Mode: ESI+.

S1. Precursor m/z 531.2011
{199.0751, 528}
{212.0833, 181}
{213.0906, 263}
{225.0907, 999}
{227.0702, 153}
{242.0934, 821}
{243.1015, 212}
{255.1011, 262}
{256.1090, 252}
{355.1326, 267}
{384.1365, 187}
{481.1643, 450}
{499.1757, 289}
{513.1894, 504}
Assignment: Fragment formulas: 481.1643 C30H25O6+, 225.0907 C15H13O2+, 199.0751 C13H11O2+. [M+H]+ of C31H30O8; a weak lead is COc1cccc2c1C(=O)C1=C(CC(C)OC1C)C2(OC)c1ccc2cc3c(c(O)c2c1O)C(=O)CC(O)C3 or something close to it. Energy setting: 27.5.

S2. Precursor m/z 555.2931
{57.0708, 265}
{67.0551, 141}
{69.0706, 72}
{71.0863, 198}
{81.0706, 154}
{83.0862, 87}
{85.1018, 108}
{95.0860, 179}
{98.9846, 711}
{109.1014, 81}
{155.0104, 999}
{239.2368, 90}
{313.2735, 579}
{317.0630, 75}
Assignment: Main product ions: 313.2735 C19H37O3+, 155.0104 C3H8O5P+, 98.9846 H4O4P+. Likely the lipid LPI 16:0 (C25H49O12P, [M+H-H2O]+). Energy setting: 27.5.

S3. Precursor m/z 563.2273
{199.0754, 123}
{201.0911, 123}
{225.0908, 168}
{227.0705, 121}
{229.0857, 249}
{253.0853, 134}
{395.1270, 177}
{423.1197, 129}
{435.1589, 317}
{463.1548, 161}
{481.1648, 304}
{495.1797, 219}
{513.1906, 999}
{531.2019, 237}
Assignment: Main product ions: 513.1906 C31H29O7+, 435.1589 C29H23O4+. C32H35O9+; most likely C32H34O9 as [M+H]+. No structure assigned. Energy setting: 27.5.

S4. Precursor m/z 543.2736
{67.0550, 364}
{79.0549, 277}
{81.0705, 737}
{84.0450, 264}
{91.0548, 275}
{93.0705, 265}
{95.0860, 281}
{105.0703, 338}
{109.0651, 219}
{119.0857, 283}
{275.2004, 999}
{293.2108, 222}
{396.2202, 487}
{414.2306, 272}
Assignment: Ranked ion formulas (unconfirmed): C26H43N2O8S+ (score 0.29, explains 82%). Mass differences fit C5H7NO3 to 414.2306. Fragments with one fitting formula: 119.0857 C9H11+, 109.0651 C7H9O+, 105.0703 C8H9+, 95.0860 C7H11+, 93.0705 C7H9+, 91.0548 C7H7+, 84.0450 C4H6NO+, 81.0705 C6H9+. Energy setting: 27.5.

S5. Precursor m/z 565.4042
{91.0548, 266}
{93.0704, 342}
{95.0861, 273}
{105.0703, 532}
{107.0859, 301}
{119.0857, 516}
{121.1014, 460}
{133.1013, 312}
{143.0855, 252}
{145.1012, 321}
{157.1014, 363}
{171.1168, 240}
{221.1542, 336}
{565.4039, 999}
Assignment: Assigned ions: 121.1014 C9H13+, 119.0857 C9H11+, 105.0703 C8H9+. [M+H]+ of C40H52O2; a weak lead is CC(C#CC1=C(C)CC(O)CC1(C)C)=CC=CC(C)=CC=CC=C(C)C=CC=C(C)C#CC1C(C)=CC(O)CC1(C)C or something close to it. Energy setting: 27.5.
Candidates, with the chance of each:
  violaxanthin, CC(C=CC=C(C)C=CC12OC1(C)CC(O)CC2(C)C)=CC=CC=C(C)C=CC=C(C)C=CC12OC1(C)CC(O)CC2(C)C as [M+H-2H2O]+ (0.05)
  CC(C#CC1=C(C)CC(O)CC1(C)C)=CC=CC(C)=CC=CC=C(C)C=CC=C(C)C#CC1C(C)=CC(O)CC1(C)C as [M+H]+ (0.05)
  not listed (0.90)

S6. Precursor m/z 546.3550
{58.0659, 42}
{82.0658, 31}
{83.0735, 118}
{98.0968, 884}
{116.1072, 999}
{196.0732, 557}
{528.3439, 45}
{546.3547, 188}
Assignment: Ranked ion formulas (unconfirmed): C28H53NO7P+ (score 0.85, explains 85%). If right, neutral C28H52NO7P, [M+H]+. Assuming C28H53NO7P+: main product ions: 528.3439 C28H51NO6P+, 196.0732 C6H15NO4P+, 116.1072 C6H14NO+, 98.0968 C6H12N+. Energy setting: 27.5.

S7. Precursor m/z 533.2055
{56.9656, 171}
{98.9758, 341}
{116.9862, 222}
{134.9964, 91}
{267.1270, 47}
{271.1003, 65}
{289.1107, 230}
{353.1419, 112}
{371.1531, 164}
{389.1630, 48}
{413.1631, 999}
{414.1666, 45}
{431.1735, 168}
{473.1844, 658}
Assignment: Mass differences fit C2H4O2 to 473.1844, C6H10O5 to 371.1531, C6H12O6 to 353.1419. Energy setting: 27.5.

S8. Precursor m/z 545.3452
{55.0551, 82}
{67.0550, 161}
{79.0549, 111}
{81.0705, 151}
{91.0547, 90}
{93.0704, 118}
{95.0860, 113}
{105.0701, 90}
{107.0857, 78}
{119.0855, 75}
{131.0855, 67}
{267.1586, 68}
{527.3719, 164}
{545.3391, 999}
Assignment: Fragments with one fitting formula: 119.0855 C9H11+, 107.0857 C8H11+, 105.0701 C8H9+, 95.0860 C7H11+, 93.0704 C7H9+, 91.0547 C7H7+, 81.0705 C6H9+, 79.0549 C6H7+. Energy setting: 27.5.

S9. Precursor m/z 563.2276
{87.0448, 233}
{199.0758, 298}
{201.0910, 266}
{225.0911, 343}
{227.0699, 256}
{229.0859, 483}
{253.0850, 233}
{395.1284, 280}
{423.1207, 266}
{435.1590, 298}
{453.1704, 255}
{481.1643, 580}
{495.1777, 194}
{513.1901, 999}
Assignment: Main product ions: 513.1901 C31H29O7+, 481.1643 C30H25O6+, 435.1590 C29H23O4+, 229.0859 C14H13O3+, 225.0911 C15H13O2+, 199.0758 C13H11O2+. C32H35O9+; most likely C32H34O9 as [M+H]+. No structure assigned. Energy setting: 27.5.

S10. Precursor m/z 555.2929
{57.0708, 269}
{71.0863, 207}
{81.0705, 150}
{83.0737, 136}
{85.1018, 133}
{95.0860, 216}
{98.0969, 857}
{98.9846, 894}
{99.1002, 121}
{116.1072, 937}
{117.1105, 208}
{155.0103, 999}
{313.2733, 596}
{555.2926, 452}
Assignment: Fragments with one fitting formula: 116.1072 C6H14NO+, 98.0969 C6H12N+, 95.0860 C7H11+, 85.1018 C6H13+, 81.0705 C6H9+. Energy setting: 27.5.

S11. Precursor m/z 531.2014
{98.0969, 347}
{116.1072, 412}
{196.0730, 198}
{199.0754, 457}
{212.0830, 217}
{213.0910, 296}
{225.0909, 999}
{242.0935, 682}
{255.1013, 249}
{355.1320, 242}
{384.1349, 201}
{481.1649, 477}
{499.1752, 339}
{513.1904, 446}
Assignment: Assigned ions: 513.1904 C31H29O7+, 499.1752 C30H27O7+, 481.1649 C30H25O6+, 225.0909 C15H13O2+, 213.0910 C14H13O2+, 199.0754 C13H11O2+. [M+H]+ of C31H30O8; a weak lead is COc1cccc2c1C(=O)C1=C(CC(C)OC1C)C2(OC)c1ccc2cc3c(c(O)c2c1O)C(=O)CC(O)C3 or something close to it. Energy setting: 27.5.

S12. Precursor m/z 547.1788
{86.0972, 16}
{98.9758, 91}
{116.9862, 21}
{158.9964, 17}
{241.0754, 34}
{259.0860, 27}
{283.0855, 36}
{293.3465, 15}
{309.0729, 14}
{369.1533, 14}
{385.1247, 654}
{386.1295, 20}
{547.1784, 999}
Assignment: Ion formula probably C25H32NaO12+. Energy setting: 27.5.

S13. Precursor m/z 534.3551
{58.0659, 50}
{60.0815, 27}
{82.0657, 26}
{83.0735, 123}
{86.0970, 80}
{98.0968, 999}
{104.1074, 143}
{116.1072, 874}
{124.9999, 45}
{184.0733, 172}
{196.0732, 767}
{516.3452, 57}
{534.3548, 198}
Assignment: Fragments: 196.0732 C6H15NO4P+, 184.0733 C5H15NO4P+, 116.1072 C6H14NO+, 104.1074 C5H14NO+, 98.0968 C6H12N+, 86.0970 C5H12N+. Likely the lipid LPC 19:2 (C27H52NO7P, [M+H]+). Energy setting: 27.5.

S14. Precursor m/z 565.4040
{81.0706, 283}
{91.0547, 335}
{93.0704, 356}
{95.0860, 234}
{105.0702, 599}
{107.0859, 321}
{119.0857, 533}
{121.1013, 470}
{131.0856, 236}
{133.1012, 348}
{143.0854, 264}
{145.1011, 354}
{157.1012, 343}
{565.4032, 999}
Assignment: Peaks explained: 119.0857 C9H11+, 105.0702 C8H9+. [M+H]+ of C40H52O2; a weak lead is CC(C#CC1=C(C)CC(O)CC1(C)C)=CC=CC(C)=CC=CC=C(C)C=CC=C(C)C#CC1C(C)=CC(O)CC1(C)C or something close to it. Class: Prenol lipids. Energy setting: 27.5.
Candidates, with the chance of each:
  violaxanthin, CC(C=CC=C(C)C=CC12OC1(C)CC(O)CC2(C)C)=CC=CC=C(C)C=CC=C(C)C=CC12OC1(C)CC(O)CC2(C)C as [M+H-2H2O]+ (0.05)
  CC(C#CC1=C(C)CC(O)CC1(C)C)=CC=CC(C)=CC=CC=C(C)C=CC=C(C)C#CC1C(C)=CC(O)CC1(C)C as [M+H]+ (0.05)
  not listed (0.90)

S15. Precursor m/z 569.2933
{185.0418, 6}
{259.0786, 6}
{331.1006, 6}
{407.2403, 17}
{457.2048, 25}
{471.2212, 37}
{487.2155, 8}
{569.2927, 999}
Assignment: Fragment formulas: 471.2212 C21H36NaO10+, 457.2048 C20H34NaO10+. C27H46NaO11+; most likely C27H46O11 as [M+Na]+. No structure assigned. Energy setting: 27.5.

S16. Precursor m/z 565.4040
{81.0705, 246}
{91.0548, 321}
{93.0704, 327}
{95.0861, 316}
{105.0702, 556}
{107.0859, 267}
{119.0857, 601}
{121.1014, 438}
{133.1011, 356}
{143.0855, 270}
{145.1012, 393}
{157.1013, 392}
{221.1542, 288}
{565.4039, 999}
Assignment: Fragment formulas: 157.1013 C12H13+, 145.1012 C11H13+, 133.1011 C10H13+, 121.1014 C9H13+, 119.0857 C9H11+, 105.0702 C8H9+. [M+H]+ of C40H52O2; a weak lead is CC(C#CC1=C(C)CC(O)CC1(C)C)=CC=CC(C)=CC=CC=C(C)C=CC=C(C)C#CC1C(C)=CC(O)CC1(C)C or something close to it. Class: Prenol lipids. Energy setting: 27.5.
Candidates, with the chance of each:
  violaxanthin, CC(C=CC=C(C)C=CC12OC1(C)CC(O)CC2(C)C)=CC=CC=C(C)C=CC=C(C)C=CC12OC1(C)CC(O)CC2(C)C as [M+H-2H2O]+ (0.05)
  CC(C#CC1=C(C)CC(O)CC1(C)C)=CC=CC(C)=CC=CC=C(C)C=CC=C(C)C#CC1C(C)=CC(O)CC1(C)C as [M+H]+ (0.05)
  not listed (0.90)

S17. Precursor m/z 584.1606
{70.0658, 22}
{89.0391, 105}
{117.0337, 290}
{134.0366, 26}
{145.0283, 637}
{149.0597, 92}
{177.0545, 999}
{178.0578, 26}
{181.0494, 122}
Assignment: Assigned ions: 181.0494 C9H9O4+, 177.0545 C10H9O3+, 149.0597 C9H9O2+, 145.0283 C9H5O2+, 117.0337 C8H5O+, 89.0391 C7H5+. Ion formula probably C25H30NO15+. Energy setting: 27.5.
Candidates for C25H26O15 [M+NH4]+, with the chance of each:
  COc1cc(C=CC(=O)OC(C(=O)O)C(O)C(O)C(OC(=O)c2cc(OC)c(O)c(OC)c2)C(=O)O)ccc1O (in silico) (0.09)
  COc1cc(C=CC(=O)OC(C(O)C(=O)O)C(O)C(OC(=O)c2cc(OC)c(O)c(OC)c2)C(=O)O)ccc1O (in silico) (0.04)
  not listed (0.87)

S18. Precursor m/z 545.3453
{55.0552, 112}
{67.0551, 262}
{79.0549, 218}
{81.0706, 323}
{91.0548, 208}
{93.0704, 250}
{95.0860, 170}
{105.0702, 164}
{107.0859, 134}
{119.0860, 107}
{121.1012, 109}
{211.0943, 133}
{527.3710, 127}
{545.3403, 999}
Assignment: Fragments with one fitting formula: 121.1012 C9H13+, 119.0860 C9H11+, 107.0859 C8H11+, 105.0702 C8H9+, 95.0860 C7H11+, 93.0704 C7H9+, 91.0548 C7H7+, 81.0706 C6H9+. Energy setting: 27.5.

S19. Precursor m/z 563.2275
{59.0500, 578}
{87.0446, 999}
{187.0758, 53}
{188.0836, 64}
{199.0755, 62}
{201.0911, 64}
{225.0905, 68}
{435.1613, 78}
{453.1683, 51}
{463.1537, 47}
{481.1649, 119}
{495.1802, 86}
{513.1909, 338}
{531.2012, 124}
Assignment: Mass differences fit CH4O to 531.2012. Fragments with one fitting formula: 87.0446 C4H7O2+. Energy setting: 27.5.

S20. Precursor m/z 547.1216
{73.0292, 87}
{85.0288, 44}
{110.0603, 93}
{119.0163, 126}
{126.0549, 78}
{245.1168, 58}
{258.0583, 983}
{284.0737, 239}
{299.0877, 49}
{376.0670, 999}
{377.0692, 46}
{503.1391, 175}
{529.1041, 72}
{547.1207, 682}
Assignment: Fragments with one fitting formula: 126.0549 C6H8NO2+, 110.0603 C6H8NO+. Energy setting: 27.5.

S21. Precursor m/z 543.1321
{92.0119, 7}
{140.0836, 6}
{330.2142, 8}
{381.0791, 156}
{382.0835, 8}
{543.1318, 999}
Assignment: C21H28NaO15+; most likely C21H28O15 as [M+Na]+. No structure assigned. Energy setting: 27.5.

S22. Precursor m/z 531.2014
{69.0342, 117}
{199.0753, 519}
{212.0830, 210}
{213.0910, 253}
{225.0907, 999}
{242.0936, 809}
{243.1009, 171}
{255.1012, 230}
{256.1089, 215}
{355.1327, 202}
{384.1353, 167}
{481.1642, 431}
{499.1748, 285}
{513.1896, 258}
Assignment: Assigned ions: 481.1642 C30H25O6+, 225.0907 C15H13O2+, 199.0753 C13H11O2+. [M+H]+ of C31H30O8; a weak lead is COc1cccc2c1C(=O)C1=C(CC(C)OC1C)C2(OC)c1ccc2cc3c(c(O)c2c1O)C(=O)CC(O)C3 or something close to it. Energy setting: 27.5.

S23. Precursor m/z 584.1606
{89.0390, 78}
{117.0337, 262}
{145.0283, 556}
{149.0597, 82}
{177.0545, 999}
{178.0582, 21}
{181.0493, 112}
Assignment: Fragments: 181.0493 C9H9O4+, 177.0545 C10H9O3+, 149.0597 C9H9O2+, 145.0283 C9H5O2+, 117.0337 C8H5O+, 89.0390 C7H5+. Ion formula probably C25H30NO15+. Energy setting: 27.5.
Candidates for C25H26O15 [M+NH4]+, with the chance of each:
  COc1cc(C=CC(=O)OC(C(=O)O)C(O)C(O)C(OC(=O)c2cc(OC)c(O)c(OC)c2)C(=O)O)ccc1O (in silico) (0.09)
  COc1cc(C=CC(=O)OC(C(O)C(=O)O)C(O)C(OC(=O)c2cc(OC)c(O)c(OC)c2)C(=O)O)ccc1O (in silico) (0.04)
  not listed (0.87)

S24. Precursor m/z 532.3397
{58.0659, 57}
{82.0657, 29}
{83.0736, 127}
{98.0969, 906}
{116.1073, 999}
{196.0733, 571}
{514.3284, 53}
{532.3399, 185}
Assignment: Ranked ion formulas (unconfirmed): C27H51NO7P+ (score 0.86, explains 80%); C32H47NNaO4+ (score 0.08, explains 80%). If right, neutral C27H50NO7P, [M+H]+. Assuming C27H51NO7P+: fragment formulas: 514.3284 C27H49NO6P+, 196.0733 C6H15NO4P+, 116.1073 C6H14NO+, 98.0969 C6H12N+, 58.0659 C3H8N+. Energy setting: 27.5.

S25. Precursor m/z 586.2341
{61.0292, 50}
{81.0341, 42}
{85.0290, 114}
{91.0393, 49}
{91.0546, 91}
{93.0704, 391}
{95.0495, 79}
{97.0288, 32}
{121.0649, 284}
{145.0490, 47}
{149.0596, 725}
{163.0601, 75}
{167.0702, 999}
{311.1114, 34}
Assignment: Main product ions: 167.0702 C9H11O3+, 149.0596 C9H9O2+. [M+NH4]+ of C23H36O16; a weak lead is CC(=O)OC1(C)CC(OC2OC(CO)C(O)C(O)C2O)C2(O)C=COC(OC3OC(CO)C(O)C(O)C3O)C12 or something close to it. Class: Prenol lipids. Energy setting: 27.5.

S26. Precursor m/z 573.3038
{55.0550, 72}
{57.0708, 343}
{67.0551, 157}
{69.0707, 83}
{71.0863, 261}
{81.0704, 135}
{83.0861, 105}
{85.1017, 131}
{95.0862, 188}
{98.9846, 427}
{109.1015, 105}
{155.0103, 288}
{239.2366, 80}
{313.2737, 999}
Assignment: Fragments: 313.2737 C19H37O3+, 98.9846 H4O4P+. Likely the lipid LPI 16:0 (C25H49O12P, [M+H]+). Energy setting: 27.5.

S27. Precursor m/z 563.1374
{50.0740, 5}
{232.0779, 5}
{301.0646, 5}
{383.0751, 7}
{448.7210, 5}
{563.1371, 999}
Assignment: C24H28NaO14+; most likely C24H28O14 as [M+Na]+. No structure assigned. Energy setting: 27.5.

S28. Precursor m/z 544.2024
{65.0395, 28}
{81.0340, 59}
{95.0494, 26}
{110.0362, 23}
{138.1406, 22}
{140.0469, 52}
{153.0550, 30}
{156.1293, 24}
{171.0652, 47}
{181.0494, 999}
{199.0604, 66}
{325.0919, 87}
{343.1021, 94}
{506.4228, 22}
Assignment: Fragments: 343.1021 C15H19O9+, 181.0494 C9H9O4+. [M+NH4]+ of C24H30O13; a weak lead is COc1cc(C(=O)OCC2OC(Oc3cc(OC)c(OC)c(OC)c3)C(O)C(O)C2O)cc(OC)c1O or something close to it. Class: Tannins. Energy setting: 27.5.
Candidates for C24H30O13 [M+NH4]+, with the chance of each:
  COc1cc(C(=O)OCC2OC(Oc3cc(OC)c(OC)c(OC)c3)C(O)C(O)C2O)cc(OC)c1O (0.38)
  not listed (0.62)

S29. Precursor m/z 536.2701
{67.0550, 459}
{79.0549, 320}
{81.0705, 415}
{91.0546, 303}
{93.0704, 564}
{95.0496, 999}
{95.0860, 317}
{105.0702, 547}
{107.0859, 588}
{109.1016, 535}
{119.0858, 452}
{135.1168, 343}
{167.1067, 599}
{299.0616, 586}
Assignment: Main product ions: 299.0616 C9H15O11+, 167.1067 C10H15O2+, 107.0859 C8H11+, 105.0702 C8H9+, 95.0496 C6H7O+, 93.0704 C7H9+. Ion formula probably C24H42NO12+. Energy setting: 27.5.

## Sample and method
Source given for the study: Leonurus japonicus
Instrument: Q Exactive
Project: Reference metabolome of Leonurus japonicus, several tissues, redundant spectra removed
